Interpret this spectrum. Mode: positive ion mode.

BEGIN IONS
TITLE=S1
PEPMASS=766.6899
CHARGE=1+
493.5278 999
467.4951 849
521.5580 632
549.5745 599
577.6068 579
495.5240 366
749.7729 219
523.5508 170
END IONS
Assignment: Ion formula C47H92NO6+; adduct and structure open. This scan alone may not settle the call. RT = 1597 s

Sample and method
Acquired on: LTQ Velos ETD
Method: LC-MS/MS lipidomics, positive mode
Run type: pooled QC
Data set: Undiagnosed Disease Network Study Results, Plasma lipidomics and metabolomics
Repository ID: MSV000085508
